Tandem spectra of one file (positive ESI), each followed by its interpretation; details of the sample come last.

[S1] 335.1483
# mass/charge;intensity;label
107.0855;15;C8H11+
119.0858;14;C9H11+
133.1011;14;C10H13+
145.1014;15;C11H13+
159.1167;15;C12H15+
171.1172;14;C13H15+
175.1120;14;C12H15O+
229.1228;17;C15H17O2+
243.1365;21;C16H19O2+ (C2H4O4 lost)
257.1168;13;C16H17O3+ (C2H6O3 lost)
271.1312;22;C17H19O3+ (CH2O2 + H2O lost)
271.1695;18;
273.1482;17;C17H21O3+ (CH2O3 lost)
289.1434;22;C17H21O4+ (CH2O2 lost)
299.1625;20;
317.1383;25;C18H21O5+ (H2O lost)
317.1752;25;
335.1469;100;C18H23O6+ (precursor)
Interpretation: Composition C18H23O6+; not identified further. Observed at 389 s.

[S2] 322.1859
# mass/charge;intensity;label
107.0857;16;C8H11+
119.0856;14;C9H11+
135.0802;13;C9H11O+
157.0498;100;C7H9O4+
157.1014;18;C12H13+
159.1170;17;C12H15+
171.1172;16;C13H15+
173.0961;16;C12H13O+
203.0913;32;C9H15O5+
217.1227;16;
231.1373;19;
245.1173;19;
259.1331;23;
263.1271;14;
287.1267;16;
287.1635;18;
305.1375;37;
305.1739;28;
Interpretation: Ion C14H28NO7+, likely [M+NH4]+ of C14H24O7; structure open. A better scan would help confirm this. Observed at 392 s.

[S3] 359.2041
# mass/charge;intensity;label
93.0699;1;C7H9+
105.0696;1;C8H9+
107.0856;2;C8H11+
111.0804;1;C7H11O+
133.1012;1;C10H13+
157.1010;2;C12H13+
185.1147;16;C8H18NaO3+
187.1113;1;C13H15O+
202.1079;3;
213.1462;16;C10H22NaO3+
214.1499;2;
239.1441;1;
313.1414;1;
319.1525;3;
341.1391;1;
341.1762;2;
342.1746;3;
359.2039;100;C16H32NaO7+ (precursor)
Interpretation: Best ion formula, uncertain: C16H32NaO7+. Another ion of the same compound would help confirm this. Observed at 390 s.

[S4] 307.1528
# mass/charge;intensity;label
101.0598;63;C5H9O2+
115.0753;21;C6H11O2+
119.0854;17;C9H11+
123.0808;15;C8H11O+
145.1014;16;C11H13+
161.0963;20;C11H13O+
171.1170;20;C13H15+
173.0967;16;C12H13O+
173.1322;18;C13H17+
187.1113;20;C13H15O+
201.1270;20;C14H17O+
243.1392;29;
261.1482;21;
267.1198;89;C12H20NaO5+ (C3H4 lost)
289.1423;27;C15H22NaO4+ (H2O lost)
290.1421;16;
290.1762;16;
307.1525;100;C15H24NaO5+ (precursor)
Interpretation: Best ion formula, uncertain: C15H24NaO5+. Observed at 385 s.

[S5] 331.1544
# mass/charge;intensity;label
81.0701;28;C6H9+
83.0492;33;C5H7O+
95.0855;42;C7H11+
96.0808;100;
119.0856;38;C9H11+
121.1010;37;C9H13+
133.1016;31;C10H13+
145.1012;31;C11H13+
157.1014;40;C12H13+
159.1170;32;C12H15+
171.1168;37;C13H15+
201.0907;30;C13H13O2+
213.1267;30;C15H17O+
255.1372;30;C17H19O2+ (C2H4O3 lost)
269.1533;42;C18H21O2+ (CH2O3 lost)
287.1635;47;C18H23O3+ (CO2 lost)
315.1581;71;
316.1571;30;
Interpretation: Best ion formula, uncertain: C19H23O5+. Observed at 390 s.

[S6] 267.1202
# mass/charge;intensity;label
93.0698;2;C7H9+
101.0598;2;C5H9O2+
107.0854;2;C8H11+
119.0854;2;C9H11+
121.1012;2;C9H13+
123.0804;2;C8H11O+
133.1007;2;C10H13+
147.0803;2;C10H11O+
151.0751;2;C9H11O2+
189.0915;2;C12H13O2+ (H7NaO3 lost)
189.1271;2;
193.0860;1;C11H13O3+ (CH7NaO2 lost)
207.1012;1;C12H15O3+ (H5NaO2 lost)
221.1179;2;
249.1115;2;C12H18NaO4+ (H2O lost)
249.1488;3;
250.1440;2;
267.1200;100;C12H20NaO5+ (precursor)
Interpretation: Best ion formula, uncertain: C12H20NaO5+. Observed at 384 s.

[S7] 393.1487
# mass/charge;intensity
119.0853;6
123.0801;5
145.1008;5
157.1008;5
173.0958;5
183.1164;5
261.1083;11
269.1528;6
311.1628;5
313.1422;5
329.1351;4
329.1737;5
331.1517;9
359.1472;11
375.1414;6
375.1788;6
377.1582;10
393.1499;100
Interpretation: Mass differences fit CH2O2 + H2O to 329.1351, C5H8O4 to 261.1083. By mass alone: 157.1008 C12H13+, 145.1008 C11H13+, 119.0853 C9H11+. No confident formula. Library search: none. Observed at 388 s.

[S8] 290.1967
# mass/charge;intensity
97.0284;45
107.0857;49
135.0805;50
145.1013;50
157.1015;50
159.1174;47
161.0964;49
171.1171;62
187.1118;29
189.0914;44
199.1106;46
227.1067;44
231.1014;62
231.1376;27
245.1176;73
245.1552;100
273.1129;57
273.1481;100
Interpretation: No confident formula. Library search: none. Observed at 393 s.

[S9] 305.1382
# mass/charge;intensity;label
109.0647;6;C7H9O+
119.0857;7;C9H11+
143.0853;11;C11H11+
157.1012;14;C12H13+
159.1170;6;C12H15+
171.1169;6;C13H15+
185.0960;12;C13H13O+
185.1326;10;C14H17+
199.1116;10;C14H15O+
203.1069;14;C13H15O2+
231.1383;6;C15H19O2+ (C2H2O3 lost)
245.1540;6;
259.1336;11;C16H19O3+ (CH2O2 lost)
259.1687;14;
287.1278;15;C17H19O4+ (H2O lost)
287.1644;18;
288.1635;12;
305.1364;100;C17H21O5+ (precursor)
Interpretation: Composition C17H21O5+; not identified further. Observed at 391 s.

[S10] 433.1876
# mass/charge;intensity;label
93.0704;7;C7H9+
119.0857;9;C9H11+
121.0648;7;C8H9O+
123.0799;6;C8H11O+
125.0598;6;C7H9O2+
135.0808;8;C9H11O+
147.0810;9;C10H11O+
149.0966;7;C10H13O+
185.0957;8;C13H13O+
215.1071;7;C14H15O2+
341.1735;6;C21H25O4+ (C2H4O4 lost)
369.1693;8;C22H25O5+ (CH2O2 + H2O lost)
369.2094;6;
388.1804;6;
415.1742;20;C23H27O7+ (H2O lost)
416.1715;8;
417.1947;7;
433.1892;100;C23H29O8+ (precursor)
Interpretation: Best ion formula, uncertain: C23H29O8+. A better scan would help confirm this. Observed at 387 s.

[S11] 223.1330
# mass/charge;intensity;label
79.0545;14;C6H7+
93.0699;37;C7H9+
107.0856;14;C8H11+
121.0648;25;C8H9O+
139.0753;14;C8H11O2+ (C5H8O lost)
149.0236;47;
149.0965;20;C10H13O+ (C3H6O2 lost)
155.9748;15;
163.1117;24;C11H15O+ (C2H4O2 lost)
165.0548;40;C9H9O3+ (C4H10 lost)
165.0918;20;C10H13O2+ (C3H6O lost)
176.9804;21;
177.0546;14;
192.0643;27;
199.9966;24;
200.9724;18;
205.1224;32;C13H17O2+ (H2O lost)
223.1319;100;C13H19O3+ (precursor)
Interpretation: Ion C13H19O3+, likely [M+H]+ of C13H18O3; structure open. Observed at 384 s.

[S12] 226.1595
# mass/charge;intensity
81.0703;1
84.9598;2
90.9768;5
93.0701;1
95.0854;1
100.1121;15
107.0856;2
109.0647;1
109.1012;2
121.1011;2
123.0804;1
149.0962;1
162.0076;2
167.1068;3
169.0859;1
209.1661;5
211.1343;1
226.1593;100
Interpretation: By mass alone: 121.1011 C9H13+, 107.0856 C8H11+, 95.0854 C7H11+, 93.0701 C7H9+, 81.0703 C6H9+. No confident formula. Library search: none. Observed at 387 s.

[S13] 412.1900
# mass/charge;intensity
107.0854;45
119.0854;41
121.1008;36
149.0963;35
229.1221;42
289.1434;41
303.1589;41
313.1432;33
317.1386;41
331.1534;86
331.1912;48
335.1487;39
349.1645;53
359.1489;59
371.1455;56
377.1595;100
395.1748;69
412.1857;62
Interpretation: By mass alone: 121.1008 C9H13+, 119.0854 C9H11+, 107.0854 C8H11+. No confident formula. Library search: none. Observed at 385 s.

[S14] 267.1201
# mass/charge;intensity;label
81.0701;3;C6H9+
95.0856;3;C7H11+
107.0855;3;C8H11+
115.0756;10;C6H11O2+
119.0855;5;C9H11+
121.1012;4;C9H13+
123.0805;4;C8H11O+
131.1066;3;C7H15O2+
133.1011;3;C10H13+
137.0960;4;C9H13O+
151.0752;6;C9H11O2+
189.0909;3;C12H13O2+ (H7NaO3 lost)
189.1279;3;
193.0860;5;C11H13O3+ (CH7NaO2 lost)
207.1015;3;C12H15O3+ (H5NaO2 lost)
249.1487;6;
250.1796;6;
267.1202;100;C12H20NaO5+ (precursor)
Interpretation: Ion C12H20NaO5+, likely [M+Na]+ of C12H20O5; structure open. Observed at 389 s.

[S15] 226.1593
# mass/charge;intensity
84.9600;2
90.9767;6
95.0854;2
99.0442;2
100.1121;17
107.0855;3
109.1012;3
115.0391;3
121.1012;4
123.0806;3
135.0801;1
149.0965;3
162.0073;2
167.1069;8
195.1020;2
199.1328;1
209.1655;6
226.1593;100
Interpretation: By mass alone: 121.1012 C9H13+, 107.0855 C8H11+, 95.0854 C7H11+. No confident formula. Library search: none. Observed at 393 s.

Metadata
Source given for the study: environmental samples
Acquired on: Q Exactive
Preparation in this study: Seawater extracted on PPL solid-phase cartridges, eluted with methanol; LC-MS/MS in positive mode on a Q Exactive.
Method: positive mode
Extract: PPL solid-phase extraction
Material: seawater dissolved organic matter
Title: Marine DOM Hawaii K-Bay Survey
Tags: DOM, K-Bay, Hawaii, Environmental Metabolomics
